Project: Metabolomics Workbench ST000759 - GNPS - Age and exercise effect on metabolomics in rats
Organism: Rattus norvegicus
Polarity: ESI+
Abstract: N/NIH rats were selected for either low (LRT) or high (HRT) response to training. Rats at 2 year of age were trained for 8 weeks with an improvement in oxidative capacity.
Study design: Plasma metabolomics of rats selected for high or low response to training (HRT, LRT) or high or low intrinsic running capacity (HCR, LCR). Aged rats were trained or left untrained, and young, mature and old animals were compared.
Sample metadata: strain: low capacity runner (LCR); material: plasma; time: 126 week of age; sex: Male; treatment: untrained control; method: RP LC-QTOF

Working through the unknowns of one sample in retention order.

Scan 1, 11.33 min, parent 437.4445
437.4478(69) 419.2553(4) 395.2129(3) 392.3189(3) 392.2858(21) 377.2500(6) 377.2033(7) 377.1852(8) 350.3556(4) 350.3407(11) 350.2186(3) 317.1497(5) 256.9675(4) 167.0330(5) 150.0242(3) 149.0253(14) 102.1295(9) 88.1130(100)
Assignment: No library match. Candidate ion formulas, none certain: C28H57N2O+ (score 0.17, explains 35%). Fragments with one fitting formula: 88.1130 C5H14N+.

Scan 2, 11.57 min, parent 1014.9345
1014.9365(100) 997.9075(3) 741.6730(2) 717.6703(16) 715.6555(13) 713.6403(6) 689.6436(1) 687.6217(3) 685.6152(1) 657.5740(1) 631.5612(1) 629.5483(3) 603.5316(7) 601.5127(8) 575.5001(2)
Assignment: Ion formula C65H124NO6+; adduct and structure open. Likely class: Glycerolipids.
Fragment ions: m/z 575.5001 C37H67O4+; m/z 603.5316 C39H71O4+; m/z 629.5483 C41H73O4+; m/z 685.6152 C45H81O4+; m/z 689.6436 C45H85O4+; m/z 713.6403 C47H85O4+; m/z 715.6555 C47H87O4+; m/z 741.6730 C49H89O4+; m/z 1014.9365 C65H124NO6+ (precursor)

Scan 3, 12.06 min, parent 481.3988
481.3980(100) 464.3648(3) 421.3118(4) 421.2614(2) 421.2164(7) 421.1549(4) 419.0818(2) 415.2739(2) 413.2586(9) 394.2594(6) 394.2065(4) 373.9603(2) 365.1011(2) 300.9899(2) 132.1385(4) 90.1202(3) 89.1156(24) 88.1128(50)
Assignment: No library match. Formula: undetermined. Fragments with one fitting formula: 132.1385 C7H18NO+, 88.1128 C5H14N+.

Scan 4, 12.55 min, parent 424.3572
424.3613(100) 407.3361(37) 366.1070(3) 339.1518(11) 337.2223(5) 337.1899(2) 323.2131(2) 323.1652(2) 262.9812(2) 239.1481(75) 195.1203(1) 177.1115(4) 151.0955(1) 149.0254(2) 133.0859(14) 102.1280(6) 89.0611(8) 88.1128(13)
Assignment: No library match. Formula: undetermined. Fragments with one fitting formula: 102.1280 C6H16N+, 88.1128 C5H14N+.

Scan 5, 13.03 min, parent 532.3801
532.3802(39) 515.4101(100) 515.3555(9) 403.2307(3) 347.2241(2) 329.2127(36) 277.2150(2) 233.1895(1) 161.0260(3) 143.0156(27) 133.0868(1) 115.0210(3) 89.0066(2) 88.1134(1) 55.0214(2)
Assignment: Best ion formula, uncertain: C28H54NO8+. Much of the strong signal is not assigned to this ion.

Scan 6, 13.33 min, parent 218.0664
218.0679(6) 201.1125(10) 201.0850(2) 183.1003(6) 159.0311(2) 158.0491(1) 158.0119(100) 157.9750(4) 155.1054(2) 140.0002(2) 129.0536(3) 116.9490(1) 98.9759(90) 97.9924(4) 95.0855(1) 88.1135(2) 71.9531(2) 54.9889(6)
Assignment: Likely calcium adduct ion: CaC5H17NO4Na+.

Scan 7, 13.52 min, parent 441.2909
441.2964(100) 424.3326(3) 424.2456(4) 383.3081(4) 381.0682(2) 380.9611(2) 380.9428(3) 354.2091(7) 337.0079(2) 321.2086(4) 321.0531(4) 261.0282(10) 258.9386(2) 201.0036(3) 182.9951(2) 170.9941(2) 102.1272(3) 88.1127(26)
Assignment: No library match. Formula: undetermined. Fragments with one fitting formula: 102.1272 C6H16N+, 88.1127 C5H14N+.

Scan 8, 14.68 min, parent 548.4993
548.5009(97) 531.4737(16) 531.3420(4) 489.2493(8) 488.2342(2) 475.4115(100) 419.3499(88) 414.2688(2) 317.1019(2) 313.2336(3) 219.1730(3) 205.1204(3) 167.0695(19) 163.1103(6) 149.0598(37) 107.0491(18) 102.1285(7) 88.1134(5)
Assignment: [M+NH4]+ of C35H62O3; probably Irganox 1076, CCCCCCCCCCCCCCCCCCOC(=O)CCc1cc(C(C)(C)C)c(O)c(C(C)(C)C)c1 or a near isomer. Likely class: Fatty Acyls.
Candidates for C35H62O3 [M+NH4]+, with the chance of each: Irganox 1076, CCCCCCCCCCCCCCCCCCOC(=O)CCc1cc(C(C)(C)C)c(O)c(C(C)(C)C)c1 38%; octadecyl 3-(2,3-ditert-butyl-4-hydroxyphenyl)propanoate, CCCCCCCCCCCCCCCCCCOC(=O)CCc1ccc(O)c(C(C)(C)C)c1C(C)(C)C 3%; none of these 59%
Fragment ions: m/z 107.0491 C7H7O+; m/z 149.0598 C9H9O2+; m/z 167.0695 C9H11O3+; m/z 419.3499 C27H47O3+; m/z 475.4115 C31H55O3+; m/z 531.4737 C35H63O3+; m/z 548.5009 C35H66NO3+ (precursor)

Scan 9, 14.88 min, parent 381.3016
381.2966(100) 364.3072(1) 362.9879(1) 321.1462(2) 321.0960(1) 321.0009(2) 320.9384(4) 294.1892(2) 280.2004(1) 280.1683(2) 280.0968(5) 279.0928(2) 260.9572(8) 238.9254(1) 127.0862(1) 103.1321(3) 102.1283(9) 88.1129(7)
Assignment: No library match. Formula: undetermined. Fragments with one fitting formula: 102.1283 C6H16N+, 88.1129 C5H14N+.

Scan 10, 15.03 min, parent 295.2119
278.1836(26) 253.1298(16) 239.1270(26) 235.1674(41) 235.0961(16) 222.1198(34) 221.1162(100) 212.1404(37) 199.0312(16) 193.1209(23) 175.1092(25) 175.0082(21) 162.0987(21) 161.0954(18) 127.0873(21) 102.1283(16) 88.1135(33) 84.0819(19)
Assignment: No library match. Candidate ion formulas, none certain: C15H27N4O2+ (score 0.71, explains 49%). The first would be C15H26N4O2 as [M+H]+. If C15H27N4O2+: fragment formulas: 212.1404 C10H18N3O2+, 161.0954 C11H13O+, 127.0873 C6H11N2O+, 102.1283 C6H16N+.

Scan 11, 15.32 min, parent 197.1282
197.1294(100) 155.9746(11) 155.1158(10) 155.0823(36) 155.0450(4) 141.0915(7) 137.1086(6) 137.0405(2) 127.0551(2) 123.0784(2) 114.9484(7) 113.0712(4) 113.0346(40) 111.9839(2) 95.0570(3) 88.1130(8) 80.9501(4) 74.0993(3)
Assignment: Best ion formula, uncertain: C10H17N2O2+. The call may need more than this one scan.
Fragment ions: m/z 88.1130 C5H14N+; m/z 113.0346 C4H5N2O2+; m/z 113.0712 C5H9N2O+; m/z 141.0915 C8H13O2+; m/z 155.0823 C7H11N2O2+; m/z 197.1294 C10H17N2O2+ (precursor)

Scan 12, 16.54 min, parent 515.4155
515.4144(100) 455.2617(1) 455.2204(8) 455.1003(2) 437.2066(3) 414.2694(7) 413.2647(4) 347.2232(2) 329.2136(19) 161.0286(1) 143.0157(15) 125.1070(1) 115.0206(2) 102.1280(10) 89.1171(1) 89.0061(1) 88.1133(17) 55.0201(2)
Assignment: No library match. Formula: undetermined. Fragments with one fitting formula: 125.1070 C7H13N2+, 102.1280 C6H16N+.

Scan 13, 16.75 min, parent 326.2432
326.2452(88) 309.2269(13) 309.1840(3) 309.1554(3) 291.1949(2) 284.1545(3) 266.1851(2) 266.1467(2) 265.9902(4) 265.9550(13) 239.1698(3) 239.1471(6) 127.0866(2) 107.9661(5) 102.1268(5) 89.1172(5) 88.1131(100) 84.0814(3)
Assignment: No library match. Candidate ion formulas, none certain: C15H37NO4P+ (score 0.10, explains 36%); C17H32N3O3+ (score 0.10, explains 42%). Fragments with one fitting formula: 102.1268 C6H16N+, 88.1131 C5H14N+.

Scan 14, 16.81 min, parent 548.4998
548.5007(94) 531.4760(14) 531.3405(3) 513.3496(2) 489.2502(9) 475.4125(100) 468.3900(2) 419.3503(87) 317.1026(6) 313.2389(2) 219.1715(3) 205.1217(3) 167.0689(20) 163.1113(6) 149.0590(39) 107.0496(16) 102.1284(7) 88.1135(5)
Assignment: [M+NH4]+ of C35H62O3; probably Irganox 1076, CCCCCCCCCCCCCCCCCCOC(=O)CCc1cc(C(C)(C)C)c(O)c(C(C)(C)C)c1 or a near isomer.
Candidates for C35H62O3 [M+NH4]+, with the chance of each: Irganox 1076, CCCCCCCCCCCCCCCCCCOC(=O)CCc1cc(C(C)(C)C)c(O)c(C(C)(C)C)c1 38%; octadecyl 3-(2,3-ditert-butyl-4-hydroxyphenyl)propanoate, CCCCCCCCCCCCCCCCCCOC(=O)CCc1ccc(O)c(C(C)(C)C)c1C(C)(C)C 3%; none of these 59%
Fragment ions: m/z 107.0496 C7H7O+; m/z 149.0590 C9H9O2+; m/z 163.1113 C11H15O+; m/z 419.3503 C27H47O3+; m/z 475.4125 C31H55O3+; m/z 531.4760 C35H63O3+; m/z 548.5007 C35H66NO3+ (precursor)

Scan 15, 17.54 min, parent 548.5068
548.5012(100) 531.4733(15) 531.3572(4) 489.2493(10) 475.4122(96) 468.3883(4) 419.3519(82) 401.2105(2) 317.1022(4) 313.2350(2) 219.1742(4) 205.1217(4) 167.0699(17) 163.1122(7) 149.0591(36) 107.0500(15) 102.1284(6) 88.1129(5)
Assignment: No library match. Formula: undetermined. Fragments with one fitting formula: 163.1122 C11H15O+, 107.0500 C7H7O+, 102.1284 C6H16N+, 88.1129 C5H14N+.

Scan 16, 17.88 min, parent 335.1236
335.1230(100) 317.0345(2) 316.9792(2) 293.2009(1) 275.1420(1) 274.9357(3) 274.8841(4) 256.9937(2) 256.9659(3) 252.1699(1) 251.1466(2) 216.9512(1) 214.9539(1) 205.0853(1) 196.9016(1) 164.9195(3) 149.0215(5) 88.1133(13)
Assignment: Ion formula C19H20NaO4+; adduct and structure open. Another ion of the same compound would help confirm this.

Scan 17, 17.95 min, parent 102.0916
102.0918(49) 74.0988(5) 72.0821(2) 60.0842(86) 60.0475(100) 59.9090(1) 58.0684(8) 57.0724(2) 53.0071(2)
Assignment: Best ion formula, uncertain: C5H12NO+.

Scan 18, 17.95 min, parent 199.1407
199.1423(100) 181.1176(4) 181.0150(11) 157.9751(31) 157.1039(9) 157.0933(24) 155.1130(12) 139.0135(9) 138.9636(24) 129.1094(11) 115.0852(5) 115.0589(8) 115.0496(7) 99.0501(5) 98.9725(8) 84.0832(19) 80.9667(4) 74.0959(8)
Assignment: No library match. Formula: undetermined. Fragments with one fitting formula: 74.0959 C4H12N+.

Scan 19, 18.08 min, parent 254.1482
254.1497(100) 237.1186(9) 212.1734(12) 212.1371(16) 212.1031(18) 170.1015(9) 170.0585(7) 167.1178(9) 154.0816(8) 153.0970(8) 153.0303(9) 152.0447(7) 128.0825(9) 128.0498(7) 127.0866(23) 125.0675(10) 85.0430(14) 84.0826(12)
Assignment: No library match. Formula: undetermined. Neutral losses: C3H6 to 212.1031. Fragments with one fitting formula: 152.0447 C6H6N3O2+.

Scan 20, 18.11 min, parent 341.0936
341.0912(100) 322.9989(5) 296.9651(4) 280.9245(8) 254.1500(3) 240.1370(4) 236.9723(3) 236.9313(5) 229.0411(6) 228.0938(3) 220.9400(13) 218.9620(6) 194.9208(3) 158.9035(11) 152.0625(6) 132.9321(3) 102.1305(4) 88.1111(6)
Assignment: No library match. Formula: undetermined. Fragments with one fitting formula: 88.1111 C5H14N+.

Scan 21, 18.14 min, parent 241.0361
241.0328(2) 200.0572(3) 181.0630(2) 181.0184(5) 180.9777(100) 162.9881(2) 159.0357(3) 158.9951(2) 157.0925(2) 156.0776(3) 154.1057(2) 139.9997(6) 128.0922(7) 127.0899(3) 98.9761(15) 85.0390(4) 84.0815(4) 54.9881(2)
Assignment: Likely metal adduct ion.
